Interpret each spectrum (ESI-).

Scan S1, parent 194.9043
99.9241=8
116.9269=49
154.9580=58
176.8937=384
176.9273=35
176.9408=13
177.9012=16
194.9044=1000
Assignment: Reads as inorganic or metal-containing ion. RT = 18.4 min CE 35.

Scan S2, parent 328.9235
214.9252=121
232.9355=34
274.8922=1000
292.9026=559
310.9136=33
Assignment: Reads as inorganic or metal-containing ion. RT = 18.4 min CE 35.

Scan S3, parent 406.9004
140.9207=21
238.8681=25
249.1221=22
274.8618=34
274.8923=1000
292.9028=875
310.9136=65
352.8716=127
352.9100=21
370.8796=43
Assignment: Reads as inorganic or metal-containing ion. RT = 18.4 min CE 35.

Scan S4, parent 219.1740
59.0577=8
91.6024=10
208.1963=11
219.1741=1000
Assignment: Best ion formula, uncertain: C15H23O-. A better scan would help confirm this. RT = 18.4 min CE 35.

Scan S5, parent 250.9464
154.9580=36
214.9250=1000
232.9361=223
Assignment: Reads as inorganic or metal-containing ion. RT = 18.5 min CE 35.

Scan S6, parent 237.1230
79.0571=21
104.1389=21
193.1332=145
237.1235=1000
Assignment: Ion formula C12H17N2O3-; adduct and structure open. A better scan would help confirm this. RT = 18.5 min CE 35.

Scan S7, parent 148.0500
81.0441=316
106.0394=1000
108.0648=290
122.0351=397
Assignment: Ion formula C7H6N3O-; adduct and structure open. A better scan would help confirm this. Some main peaks are unassigned, so the spectrum may be mixed. RT = 18.6 min CE 35.

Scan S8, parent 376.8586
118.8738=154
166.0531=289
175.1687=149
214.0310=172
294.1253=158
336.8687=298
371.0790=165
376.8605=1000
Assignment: Reads as inorganic or metal-containing ion. A better scan would help confirm this. RT = 18.6 min CE 35.

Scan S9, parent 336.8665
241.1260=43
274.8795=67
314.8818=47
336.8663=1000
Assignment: Best ion formula, uncertain: C10H7Cl6-. RT = 18.7 min CE 35.

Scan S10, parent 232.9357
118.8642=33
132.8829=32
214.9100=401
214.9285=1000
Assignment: Reads as inorganic or metal-containing ion. The spectrum may be mixed. RT = 18.7 min CE 35.

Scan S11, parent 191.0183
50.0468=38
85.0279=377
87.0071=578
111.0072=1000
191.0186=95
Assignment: Ion formula C6H7O7-; adduct and structure open. A better scan would help confirm this. Some main peaks are unassigned, so the spectrum may be mixed. RT = 18.7 min CE 35.

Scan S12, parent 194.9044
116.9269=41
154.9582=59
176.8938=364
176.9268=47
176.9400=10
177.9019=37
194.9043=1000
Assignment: Reads as inorganic or metal-containing ion. RT = 18.8 min CE 35.

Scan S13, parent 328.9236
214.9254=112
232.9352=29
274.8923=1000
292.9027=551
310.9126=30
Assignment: Reads as inorganic or metal-containing ion. RT = 18.9 min CE 35.

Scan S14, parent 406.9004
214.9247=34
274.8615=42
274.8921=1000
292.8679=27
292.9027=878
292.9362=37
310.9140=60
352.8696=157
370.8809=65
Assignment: Reads as inorganic or metal-containing ion. RT = 18.9 min CE 35.

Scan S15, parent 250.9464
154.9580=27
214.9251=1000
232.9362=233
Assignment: Reads as inorganic or metal-containing ion. RT = 18.9 min CE 35.

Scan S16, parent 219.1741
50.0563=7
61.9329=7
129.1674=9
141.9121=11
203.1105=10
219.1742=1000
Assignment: Best ion formula, uncertain: C15H23O-. RT = 18.9 min CE 35.

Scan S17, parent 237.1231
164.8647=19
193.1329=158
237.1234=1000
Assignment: Best ion formula, uncertain: C12H17N2O3-. A better scan would help confirm this. RT = 19.0 min CE 35.

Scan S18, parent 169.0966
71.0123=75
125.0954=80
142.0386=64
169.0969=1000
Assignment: Ion formula C8H13N2O2-; adduct and structure open. A better scan would help confirm this. RT = 19.0 min CE 35.

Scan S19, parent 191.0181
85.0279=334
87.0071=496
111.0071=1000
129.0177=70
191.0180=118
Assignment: Ion formula C6H7O7-; adduct and structure open. A better scan would help confirm this. Some main peaks are unassigned, so the spectrum may be mixed. RT = 19.1 min CE 35.

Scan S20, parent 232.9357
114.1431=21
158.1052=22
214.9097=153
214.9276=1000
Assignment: Reads as inorganic or metal-containing ion. The spectrum may be mixed. RT = 19.1 min CE 35.

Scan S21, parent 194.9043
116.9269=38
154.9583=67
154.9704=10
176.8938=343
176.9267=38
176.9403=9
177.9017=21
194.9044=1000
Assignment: Reads as inorganic or metal-containing ion. RT = 19.2 min CE 35.

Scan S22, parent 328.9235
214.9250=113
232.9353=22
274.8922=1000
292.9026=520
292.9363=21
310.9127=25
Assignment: Reads as inorganic or metal-containing ion. RT = 19.3 min CE 35.

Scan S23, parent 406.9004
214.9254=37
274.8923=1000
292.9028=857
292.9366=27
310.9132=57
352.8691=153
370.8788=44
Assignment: Reads as inorganic or metal-containing ion. RT = 19.3 min CE 35.

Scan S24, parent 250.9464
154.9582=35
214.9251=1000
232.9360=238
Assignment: Reads as inorganic or metal-containing ion. RT = 19.4 min CE 35.

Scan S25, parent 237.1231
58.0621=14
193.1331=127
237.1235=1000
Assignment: Best ion formula, uncertain: C12H17N2O3-. A better scan would help confirm this. RT = 19.4 min CE 35.

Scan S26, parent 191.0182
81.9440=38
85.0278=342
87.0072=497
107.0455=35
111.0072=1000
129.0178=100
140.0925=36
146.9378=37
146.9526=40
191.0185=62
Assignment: Ion formula C6H7O7-; adduct and structure open. A better scan would help confirm this. Some main peaks are unassigned, so the spectrum may be mixed. RT = 19.5 min CE 35.

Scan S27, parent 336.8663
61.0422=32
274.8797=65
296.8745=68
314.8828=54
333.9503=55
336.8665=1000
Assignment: Reads as inorganic or metal-containing ion. RT = 19.6 min CE 35.

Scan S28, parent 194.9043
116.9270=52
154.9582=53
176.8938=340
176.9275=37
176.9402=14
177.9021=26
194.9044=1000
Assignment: Reads as inorganic or metal-containing ion. RT = 19.7 min CE 35.

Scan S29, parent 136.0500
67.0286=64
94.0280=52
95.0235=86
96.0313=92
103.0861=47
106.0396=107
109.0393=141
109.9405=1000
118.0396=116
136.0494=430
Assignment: Formula: undetermined. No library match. The spectrum may be mixed. RT = 19.7 min CE 35.

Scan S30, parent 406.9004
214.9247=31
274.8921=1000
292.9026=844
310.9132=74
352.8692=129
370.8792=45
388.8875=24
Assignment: Reads as inorganic or metal-containing ion. RT = 19.7 min CE 35.

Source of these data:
Species: Mus musculus
Mass spectrometer: Thermo Q Exactive Orbitrap
Method: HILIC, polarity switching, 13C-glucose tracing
Material: placenta
Genotype: Akita (diabetic dam)
Sample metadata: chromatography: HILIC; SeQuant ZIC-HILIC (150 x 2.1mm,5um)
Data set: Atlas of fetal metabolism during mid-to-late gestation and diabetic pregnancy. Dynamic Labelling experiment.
